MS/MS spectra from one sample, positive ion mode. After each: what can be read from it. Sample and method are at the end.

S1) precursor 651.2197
108.982/5;178.026/6;210.130/6;298.737/6;337.104/100 C18H18NaO5+;346.366/6;425.068/6;459.246/6;463.282/15;598.271/7;628.590/7
Assignment: Best ion formula, uncertain: C36H36NaO10+. Confidence 0.58. Retention time: 326 s.

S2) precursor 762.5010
79.054/9 C6H7+;81.070/13 C6H9+;83.086/13 C6H11+;95.085/12 C7H11+;97.101/37 C7H13+;107.086/10 C8H11+;109.101/10 C8H13+;121.101/7 C9H13+;125.096/58 C8H13O+;153.091/9 C9H13O2+;171.102/14 C9H15O3+;189.112/76 C9H17O4+;227.128/100 C12H19O4+;245.139/16 C12H21O5+;277.216/13 C18H29O2+;295.228/6;305.015/6 C10H9O11+;381.226/7;397.224/31 C24H31NO4+•;399.239/22 C24H33NO4+•;415.234/32 C24H33NO5+•;421.258/12;439.269/22 C24H39O7+;521.339/11;569.333/20;591.353/15
Assignment: Best ion formula, uncertain: C39H72NO13+. Confidence 0.75. Retention time: 333 s.

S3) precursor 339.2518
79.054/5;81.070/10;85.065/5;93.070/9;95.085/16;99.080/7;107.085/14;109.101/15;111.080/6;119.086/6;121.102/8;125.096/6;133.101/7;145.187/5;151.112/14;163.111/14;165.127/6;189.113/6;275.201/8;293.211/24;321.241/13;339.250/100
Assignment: Mass differences fit H2O to 321.241, C2H6O to 293.211. Tentative formulas, best first: C20H35O4+ (83% of fragment height). Assuming C20H35O4+: peaks explained: 293.211 C18H29O3+, 275.201 C18H27O2+, 189.113 C9H17O4+, 165.127 C11H17O+, 163.111 C11H15O+, 151.112 C10H15O+, 133.101 C10H13+, 125.096 C8H13O+, 121.102 C9H13+, 119.086 C9H11+, 111.080 C7H11O+, 109.101 C8H13+, 107.085 C8H11+, 99.080 C6H11O+, 95.085 C7H11+, 93.070 C7H9+, 85.065 C5H9O+, 81.070 C6H9+, 79.054 C6H7+. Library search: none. Retention time: 334 s.

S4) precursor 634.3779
79.054/13 C6H7+;81.070/14 C6H9+;83.049/7 C5H7O+;83.086/13 C6H11+;93.070/9 C7H9+;95.086/10 C7H11+;97.065/6 C6H9O+;97.101/60 C7H13+;107.086/16 C8H11+;121.101/26 C9H13+;125.096/89 C8H13O+;135.080/11 C9H11O+;139.111/40 C9H15O+;149.096/6 C10H13O+;153.091/24 C9H13O2+;163.075/6 C10H11O2+;167.105/7;171.101/19 C9H15O3+;185.118/5 C10H17O3+;189.112/71 C9H17O4+;203.128/38 C10H19O4+;221.764/5;227.128/100 C12H19O4+;241.143/50 C13H21O4+;245.139/11 C12H21O5+;259.155/5 C13H23O5+;379.214/6;393.229/9;397.222/19 C21H33O7+;411.237/50 C22H35O7+;415.233/19 C21H35O8+;429.251/34;563.322/10 C31H47O9+;581.332/22 C31H49O10+;599.343/22 C31H51O11+;634.376/5 C31H56NO12+ precursor
Assignment: Best ion formula, uncertain: C31H56NO12+. Retention time: 323 s.

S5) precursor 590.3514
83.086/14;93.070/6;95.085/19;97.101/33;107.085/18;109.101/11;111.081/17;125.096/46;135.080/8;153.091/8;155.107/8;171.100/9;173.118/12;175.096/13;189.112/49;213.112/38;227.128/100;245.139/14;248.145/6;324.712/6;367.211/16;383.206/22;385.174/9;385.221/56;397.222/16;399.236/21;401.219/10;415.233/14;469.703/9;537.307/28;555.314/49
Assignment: Mass differences fit H2O + NH3 to 555.314. Fragments with one fitting formula: 155.107 C9H15O2+, 153.091 C9H13O2+, 135.080 C9H11O+, 125.096 C8H13O+, 111.081 C7H11O+, 109.101 C8H13+, 107.085 C8H11+, 97.101 C7H13+, 95.085 C7H11+, 93.070 C7H9+, 83.086 C6H11+. Tentative formulas, best first: C29H52NO11+ (90% of fragment height). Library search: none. Retention time: 323 s.

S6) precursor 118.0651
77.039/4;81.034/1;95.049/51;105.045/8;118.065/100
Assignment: Best ion formula, uncertain: C8H8N+. Retention time: 324 s.

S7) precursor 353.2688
79.054/28 C6H7+;81.070/69 C6H9+;83.085/11 C6H11+;91.054/11 C7H7+;93.070/47 C7H9+;95.086/60 C7H11+;97.101/6 C7H13+;99.080/7 C6H11O+;105.070/17 C8H9+;107.085/38 C8H11+;109.101/41 C8H13+;111.080/5 C7H11O+;117.070/11 C9H9+;119.086/18 C9H11+;121.101/46 C9H13+;123.117/18 C9H15+;131.085/23 C10H11+;133.101/15 C10H13+;135.117/32 C10H15+;137.133/7 C10H17+;145.101/18 C11H13+;147.117/15 C11H15+;149.133/25 C11H17+;159.117/20 C12H15+;161.132/16 C12H17+;163.148/22 C12H19+;173.133/24 C13H17+;177.163/6 C13H21+;187.148/13 C14H19+;191.142/5;201.164/6;233.227/10 C17H29+;243.211/41 C18H27+;261.193/7;261.221/100 C18H29O+;353.268/11 C21H37O4+ precursor
Assignment: Tentatively the lipid MG 18:3 (C21H36O4, [M+H]+). Confidence 0.57. Retention time: 329 s.

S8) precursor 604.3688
79.054/11 C6H7+;81.070/9 C6H9+;83.085/14 C6H11+;89.060/8 C4H9O2+;93.070/9 C7H9+;95.085/9 C7H11+;97.065/6 C6H9O+;97.101/60 C7H13+;107.085/20 C8H11+;109.101/40 C8H13+;125.096/76 C8H13O+;135.080/9 C9H11O+;153.091/8 C9H13O2+;170.121/5;171.102/14 C9H15O3+;173.117/9 C9H17O3+;189.112/77 C9H17O4+;227.127/100 C12H19O4+;229.140/6;245.139/10 C12H21O5+;347.949/6;381.226/13;397.222/28 C21H33O7+;399.237/60 C21H35O7+;415.233/14 C21H35O8+;551.322/15 C30H47O9+;569.330/30 C30H49O10+;597.901/6
Assignment: Best ion formula, uncertain: C30H54NO11+. Retention time: 332 s.

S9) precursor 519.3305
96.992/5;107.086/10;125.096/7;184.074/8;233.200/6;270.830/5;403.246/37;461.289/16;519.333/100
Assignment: Fragments with one fitting formula: 125.096 C8H13O+, 107.086 C8H11+. No formula scored well. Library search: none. Retention time: 321 s.

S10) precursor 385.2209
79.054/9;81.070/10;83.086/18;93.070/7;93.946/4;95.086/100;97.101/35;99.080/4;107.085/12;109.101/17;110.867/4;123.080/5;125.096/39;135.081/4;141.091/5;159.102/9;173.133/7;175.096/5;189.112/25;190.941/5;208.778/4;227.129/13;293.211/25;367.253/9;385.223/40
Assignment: Fragments with one fitting formula: 173.133 C13H17+, 159.102 C8H15O3+, 125.096 C8H13O+, 123.080 C8H11O+, 109.101 C8H13+, 107.085 C8H11+, 97.101 C7H13+, 95.086 C7H11+, 93.070 C7H9+, 83.086 C6H11+, 81.070 C6H9+, 79.054 C6H7+. Tentative formulas, best first: C20H33O7+ (83% of fragment height). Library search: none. Retention time: 318 s.

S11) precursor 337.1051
79.054/4 C6H7+;81.070/10 C6H9+;85.065/5 C5H9O+;93.070/7 C7H9+;95.049/5 C6H7O+;95.085/9 C7H11+;105.069/5 C8H9+;107.085/8 C8H11+;109.101/5 C8H13+;116.835/3;119.086/5 C9H11+;121.101/5 C9H13+;123.081/5 C8H11O+;133.102/6 C10H13+;151.111/8 C10H15O+;153.092/4 C9H13O2+;168.093/4 C13H12+•;180.112/3;189.127/3;253.315/4;291.195/6;319.226/8;337.104/100 C18H18NaO5+ precursor
Assignment: Best ion formula, uncertain: C18H18NaO5+. This scan alone may not settle the call. Confidence 0.86. Retention time: 332 s.

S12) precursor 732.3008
89.039/4 C7H5+;101.060/2;117.034/10 C8H5O+;134.036/3;137.060/16 C8H9O2+;145.028/60 C9H5O2+;149.060/2;163.075/6 C10H11O2+;177.055/100 C10H9O3+;203.107/3;295.132/2;327.158/2;423.220/2
Assignment: [M+NH4]+ of C40H42O12; best candidate, uncertain: COc1cc(C=CC(=O)OCC(Cc2ccc(O)c(OC)c2)C(COC(=O)C=Cc2ccc(O)c(OC)c2)Cc2ccc(O)c(OC)c2)ccc1O. Class: Dibenzylbutane lignans. Confidence 0.65. Retention time: 316 s.
Possible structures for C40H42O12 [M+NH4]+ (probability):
- 0.65 COc1cc(C=CC(=O)OCC(Cc2ccc(O)c(OC)c2)C(COC(=O)C=Cc2ccc(O)c(OC)c2)Cc2ccc(O)c(OC)c2)ccc1O
- 0.07 COc1ccc(C=CC(=O)OCC(Cc2ccc(O)c(OC)c2)C(COC(=O)C=Cc2ccc(O)c(OC)c2)Cc2ccc(O)c(OC)c2)cc1O
- 0.28 not listed

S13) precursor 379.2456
77.897/2;81.070/7 C6H9+;85.065/4 C5H9O+;93.070/9 C7H9+;95.085/10 C7H11+;97.065/4 C6H9O+;99.081/3 C6H11O+;105.070/4 C8H9+;107.086/11 C8H11+;109.101/6 C8H13+;111.080/2 C7H11O+;111.117/2 C8H15+;119.085/5 C9H11+;121.101/16 C9H13+;123.080/5 C8H11O+;125.096/12 C8H13O+;133.101/4 C10H13+;135.117/7 C10H15+;137.096/3 C9H13O+;139.112/3 C9H15O+;141.090/3 C8H13O2+;145.101/3 C11H13+;147.117/5 C11H15+;149.060/5 C9H9O2+;149.096/3 C10H13O+;149.133/8 C11H17+;159.117/3 C12H15+;167.070/9 C9H11O3+;189.127/6 C13H17O+;209.117/8 C12H17O3+;338.108/17;379.246/100 C20H36NaO5+ precursor
Assignment: C20H36NaO5+; most likely C20H36O5 as [M+Na]+. No structure assigned. Another ion of the same compound would help confirm this. Confidence 0.72. Retention time: 324 s.

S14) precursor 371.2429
79.055/7 C6H7+;81.070/11 C6H9+;83.049/4;83.086/31 C6H11+;85.065/3;93.070/5 C7H9+;97.101/98 C7H13+;107.085/25 C8H11+;109.101/22 C8H13+;111.080/4 C7H11O+;125.096/100 C8H13O+;127.112/42 C8H15O+;135.080/10 C9H11O+;143.107/5 C8H15O2+;153.091/4 C9H13O2+;171.101/10 C9H15O3+;189.112/61 C9H17O4+;227.127/23 C12H19O4+;371.243/91 C20H35O6+ precursor
Assignment: C20H35O6+; most likely C20H34O6 as [M+H]+. No structure assigned. Confidence 0.80. Retention time: 331 s.

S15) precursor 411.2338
93.070/4 C7H9+;101.060/4 C5H9O2+;109.101/4 C8H13+;119.924/4;127.112/5 C8H15O+;154.176/4;201.148/12 C11H21O3+;211.094/22 C9H16NaO4+;216.820/4;267.121/6 C12H20NaO5+;411.235/100 C20H36NaO7+ precursor
Assignment: Best ion formula, uncertain: C20H36NaO7+. Retention time: 328 s.

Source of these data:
Species named by the depositors: Homo sapiens
Mass spectrometer: Q Exactive
Study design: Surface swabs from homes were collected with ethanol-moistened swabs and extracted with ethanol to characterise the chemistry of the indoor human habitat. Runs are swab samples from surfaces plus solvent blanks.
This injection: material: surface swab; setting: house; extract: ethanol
Data set: Homechem LCMS data
